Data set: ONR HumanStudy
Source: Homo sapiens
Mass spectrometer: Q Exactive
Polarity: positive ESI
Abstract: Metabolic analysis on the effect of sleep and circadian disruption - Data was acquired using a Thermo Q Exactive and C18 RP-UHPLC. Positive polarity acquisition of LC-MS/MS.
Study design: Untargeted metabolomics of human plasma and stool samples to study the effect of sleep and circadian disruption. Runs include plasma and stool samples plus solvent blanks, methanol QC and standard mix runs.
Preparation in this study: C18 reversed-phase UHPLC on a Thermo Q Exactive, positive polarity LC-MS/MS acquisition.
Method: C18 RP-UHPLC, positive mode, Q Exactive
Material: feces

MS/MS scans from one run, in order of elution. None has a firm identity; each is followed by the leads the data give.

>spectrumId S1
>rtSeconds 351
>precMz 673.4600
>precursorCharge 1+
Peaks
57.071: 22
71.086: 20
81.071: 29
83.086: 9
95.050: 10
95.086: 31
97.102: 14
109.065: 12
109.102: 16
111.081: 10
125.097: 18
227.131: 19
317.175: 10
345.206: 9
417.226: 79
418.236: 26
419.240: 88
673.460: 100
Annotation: Fragments with one fitting formula: 111.081 C7H11O+, 109.102 C8H13+, 109.065 C7H9O+, 97.102 C7H13+, 95.086 C7H11+, 95.050 C6H7O+, 83.086 C6H11+, 81.071 C6H9+, 71.086 C5H11+, 57.071 C4H9+.

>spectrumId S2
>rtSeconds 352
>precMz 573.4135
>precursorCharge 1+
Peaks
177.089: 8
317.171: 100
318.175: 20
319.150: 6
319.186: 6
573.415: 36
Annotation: Ion C33H58NaO6+, likely [M+Na]+ of C33H58O6; structure open.
Peak assignments: 177.089 C9H14NaO2+; 317.171 C17H26NaO4+; 319.150 C16H24NaO5+; 319.186 C17H28NaO4+; 573.415 precursor

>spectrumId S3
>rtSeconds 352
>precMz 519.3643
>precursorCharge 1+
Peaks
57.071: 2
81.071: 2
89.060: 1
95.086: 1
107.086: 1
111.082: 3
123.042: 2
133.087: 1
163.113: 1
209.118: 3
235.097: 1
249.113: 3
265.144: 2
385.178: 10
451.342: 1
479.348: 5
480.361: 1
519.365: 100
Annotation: Fragments with one fitting formula: 163.113 C11H15O+, 133.087 C6H13O3+, 107.086 C8H11+, 95.086 C7H11+, 89.060 C4H9O2+, 81.071 C6H9+, 57.071 C4H9+.

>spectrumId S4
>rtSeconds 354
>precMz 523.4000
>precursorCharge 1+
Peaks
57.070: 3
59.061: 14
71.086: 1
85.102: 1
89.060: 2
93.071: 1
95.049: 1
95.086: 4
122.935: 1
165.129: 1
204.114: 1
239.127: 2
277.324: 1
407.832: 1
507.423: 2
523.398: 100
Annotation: Fragments with one fitting formula: 95.086 C7H11+, 93.071 C7H9+, 89.060 C4H9O2+, 85.102 C6H13+, 71.086 C5H11+, 59.061 C2H7N2+, 57.070 C4H9+.

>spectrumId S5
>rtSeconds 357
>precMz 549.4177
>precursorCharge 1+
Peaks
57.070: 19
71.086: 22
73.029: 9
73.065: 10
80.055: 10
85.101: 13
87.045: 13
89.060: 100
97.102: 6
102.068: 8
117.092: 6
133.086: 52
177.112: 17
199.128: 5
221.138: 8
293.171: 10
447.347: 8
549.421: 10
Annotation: Fragments with one fitting formula: 97.102 C7H13+, 89.060 C4H9O2+, 87.045 C4H7O2+, 85.101 C6H13+, 73.029 C3H5O2+, 71.086 C5H11+, 57.070 C4H9+.

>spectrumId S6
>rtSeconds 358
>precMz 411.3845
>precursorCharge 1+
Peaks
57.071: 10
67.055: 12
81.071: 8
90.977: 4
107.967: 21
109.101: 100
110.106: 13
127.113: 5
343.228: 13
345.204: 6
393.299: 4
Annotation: Ion C26H51O3+, likely [M+H]+ of C26H50O3; structure open. Likely class: Fatty Acyls.
Peak assignments: 57.071 C4H9+; 67.055 C5H7+; 81.071 C6H9+; 109.101 C8H13+; 127.113 C8H15O+

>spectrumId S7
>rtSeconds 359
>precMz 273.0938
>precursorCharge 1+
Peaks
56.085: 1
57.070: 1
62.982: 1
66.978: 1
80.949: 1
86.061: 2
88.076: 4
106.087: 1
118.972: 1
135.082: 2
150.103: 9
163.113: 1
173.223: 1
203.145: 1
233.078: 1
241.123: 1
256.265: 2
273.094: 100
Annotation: Ion formula probably C10H18NaO7+. This ion alone may not settle the call.

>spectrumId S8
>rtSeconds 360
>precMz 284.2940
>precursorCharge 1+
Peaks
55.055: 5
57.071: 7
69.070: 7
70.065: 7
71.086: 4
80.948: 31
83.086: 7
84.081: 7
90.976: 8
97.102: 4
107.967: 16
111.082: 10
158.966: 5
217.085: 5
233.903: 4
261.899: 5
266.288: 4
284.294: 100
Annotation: Ion formula probably C18H38NO+.

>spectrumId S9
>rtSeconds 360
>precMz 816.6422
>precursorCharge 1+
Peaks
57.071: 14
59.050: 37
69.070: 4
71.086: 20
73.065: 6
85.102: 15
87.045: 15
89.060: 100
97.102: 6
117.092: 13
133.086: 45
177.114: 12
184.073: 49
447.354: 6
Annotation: Fragments with one fitting formula: 117.092 C6H13O2+, 97.102 C7H13+, 89.060 C4H9O2+, 87.045 C4H7O2+, 85.102 C6H13+, 73.065 C4H9O+, 71.086 C5H11+, 59.050 C3H7O+, 57.071 C4H9+.

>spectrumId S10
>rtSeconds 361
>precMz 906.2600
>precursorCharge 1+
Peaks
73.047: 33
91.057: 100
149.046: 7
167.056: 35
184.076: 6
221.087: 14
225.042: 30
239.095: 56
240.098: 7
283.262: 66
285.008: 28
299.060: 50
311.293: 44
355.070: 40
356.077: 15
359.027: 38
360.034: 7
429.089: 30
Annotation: Reads as siloxane background ion.

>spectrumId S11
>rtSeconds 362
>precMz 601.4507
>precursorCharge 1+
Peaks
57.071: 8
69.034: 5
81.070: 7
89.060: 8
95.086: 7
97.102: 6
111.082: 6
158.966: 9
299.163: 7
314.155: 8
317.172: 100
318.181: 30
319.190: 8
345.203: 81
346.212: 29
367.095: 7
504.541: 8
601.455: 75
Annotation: Fragments with one fitting formula: 111.082 C7H11O+, 97.102 C7H13+, 95.086 C7H11+, 89.060 C4H9O2+, 81.070 C6H9+, 69.034 C4H5O+, 57.071 C4H9+.

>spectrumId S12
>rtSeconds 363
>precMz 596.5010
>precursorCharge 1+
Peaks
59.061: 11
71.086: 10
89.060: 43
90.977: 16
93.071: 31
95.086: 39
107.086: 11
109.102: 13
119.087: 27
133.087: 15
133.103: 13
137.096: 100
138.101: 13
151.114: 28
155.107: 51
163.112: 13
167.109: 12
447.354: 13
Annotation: Fragments with one fitting formula: 119.087 C9H11+, 109.102 C8H13+, 107.086 C8H11+, 95.086 C7H11+, 93.071 C7H9+, 89.060 C4H9O2+, 71.086 C5H11+, 59.061 C2H7N2+.

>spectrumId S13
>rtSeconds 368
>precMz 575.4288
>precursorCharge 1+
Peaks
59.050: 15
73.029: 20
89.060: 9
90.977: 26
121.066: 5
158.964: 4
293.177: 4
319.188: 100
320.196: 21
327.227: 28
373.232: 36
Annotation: Fragments with one fitting formula: 89.060 C4H9O2+, 73.029 C3H5O2+, 59.050 C3H7O+.

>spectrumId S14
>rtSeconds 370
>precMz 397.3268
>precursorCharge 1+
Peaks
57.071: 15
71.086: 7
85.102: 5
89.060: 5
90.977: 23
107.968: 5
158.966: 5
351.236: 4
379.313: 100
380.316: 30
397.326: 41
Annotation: Fragments with one fitting formula: 71.086 C5H11+, 57.071 C4H9+.

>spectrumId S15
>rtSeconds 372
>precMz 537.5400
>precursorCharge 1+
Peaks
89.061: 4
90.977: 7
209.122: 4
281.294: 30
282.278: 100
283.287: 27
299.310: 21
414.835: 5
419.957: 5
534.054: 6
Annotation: [M+H]+ of C34H68N2O2; a weak lead is N-[2-(hexadecanoylamino)ethyl]hexadecanamide, CCCCCCCCCCCCCCCC(=O)NCCNC(=O)CCCCCCCCCCCCCCC or something close to it. Likely class: Fatty Acyls.
Possible structures for C34H68N2O2 [M+H]+ (probability): 0.41 N-[2-(hexadecanoylamino)ethyl]hexadecanamide, CCCCCCCCCCCCCCCC(=O)NCCNC(=O)CCCCCCCCCCCCCCC; 0.59 something else
Peak assignments: 281.294 C18H37N2+; 282.278 C18H36NO+

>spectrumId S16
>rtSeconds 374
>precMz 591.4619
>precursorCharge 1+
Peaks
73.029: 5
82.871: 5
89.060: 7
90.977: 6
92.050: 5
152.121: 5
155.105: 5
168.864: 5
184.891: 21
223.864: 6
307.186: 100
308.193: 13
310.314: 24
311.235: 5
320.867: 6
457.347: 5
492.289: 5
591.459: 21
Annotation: Fragments with one fitting formula: 89.060 C4H9O2+, 73.029 C3H5O2+.

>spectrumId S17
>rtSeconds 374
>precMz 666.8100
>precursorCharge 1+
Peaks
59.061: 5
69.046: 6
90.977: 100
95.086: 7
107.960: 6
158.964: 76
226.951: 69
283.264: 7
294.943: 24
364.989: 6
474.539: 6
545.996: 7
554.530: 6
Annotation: Reads as inorganic or metal-containing ion.

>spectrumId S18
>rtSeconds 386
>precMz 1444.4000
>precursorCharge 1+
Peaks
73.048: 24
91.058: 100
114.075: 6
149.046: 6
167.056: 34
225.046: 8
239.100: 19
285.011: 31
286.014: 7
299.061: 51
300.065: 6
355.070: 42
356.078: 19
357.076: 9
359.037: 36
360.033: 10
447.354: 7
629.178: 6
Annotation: Reads as siloxane background ion.

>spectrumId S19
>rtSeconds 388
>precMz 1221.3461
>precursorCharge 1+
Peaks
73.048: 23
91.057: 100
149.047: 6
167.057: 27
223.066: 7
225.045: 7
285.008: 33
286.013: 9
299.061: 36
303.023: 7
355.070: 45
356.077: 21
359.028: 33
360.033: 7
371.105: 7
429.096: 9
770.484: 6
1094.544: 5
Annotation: Reads as siloxane background ion.

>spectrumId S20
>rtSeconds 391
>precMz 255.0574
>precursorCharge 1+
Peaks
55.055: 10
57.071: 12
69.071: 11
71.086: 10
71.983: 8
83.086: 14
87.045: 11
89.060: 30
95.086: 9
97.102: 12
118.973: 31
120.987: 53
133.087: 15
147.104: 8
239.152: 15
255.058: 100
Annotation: Fragments with one fitting formula: 55.055 C4H7+.

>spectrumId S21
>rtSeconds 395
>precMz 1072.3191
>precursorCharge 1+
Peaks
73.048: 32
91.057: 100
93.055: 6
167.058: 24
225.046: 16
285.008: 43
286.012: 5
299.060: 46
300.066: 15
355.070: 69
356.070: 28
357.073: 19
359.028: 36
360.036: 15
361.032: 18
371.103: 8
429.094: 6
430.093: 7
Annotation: Reads as siloxane background ion.

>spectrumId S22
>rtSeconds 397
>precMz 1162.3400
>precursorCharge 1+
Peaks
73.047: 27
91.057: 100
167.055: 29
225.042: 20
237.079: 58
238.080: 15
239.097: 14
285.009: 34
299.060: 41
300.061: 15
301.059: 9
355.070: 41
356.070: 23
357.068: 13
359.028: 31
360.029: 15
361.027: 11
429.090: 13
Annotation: Reads as siloxane background ion.

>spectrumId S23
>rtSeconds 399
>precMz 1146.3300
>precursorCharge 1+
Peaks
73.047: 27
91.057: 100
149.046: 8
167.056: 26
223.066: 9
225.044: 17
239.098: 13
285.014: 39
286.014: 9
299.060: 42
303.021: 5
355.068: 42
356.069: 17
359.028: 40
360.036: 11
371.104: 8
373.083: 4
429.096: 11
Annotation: Reads as siloxane background ion.

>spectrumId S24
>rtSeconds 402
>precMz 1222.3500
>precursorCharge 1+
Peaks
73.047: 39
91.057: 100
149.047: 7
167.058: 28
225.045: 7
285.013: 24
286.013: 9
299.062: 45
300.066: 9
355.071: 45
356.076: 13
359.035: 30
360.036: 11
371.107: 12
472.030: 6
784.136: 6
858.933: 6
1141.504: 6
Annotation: Reads as siloxane background ion.

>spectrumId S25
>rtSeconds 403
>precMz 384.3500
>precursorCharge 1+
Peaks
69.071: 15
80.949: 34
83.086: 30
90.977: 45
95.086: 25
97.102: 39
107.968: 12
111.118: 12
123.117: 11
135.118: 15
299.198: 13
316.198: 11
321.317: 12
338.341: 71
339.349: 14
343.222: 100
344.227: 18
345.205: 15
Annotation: Ion formula probably C23H46NO3+. Much of the strong signal is not assigned to this ion.
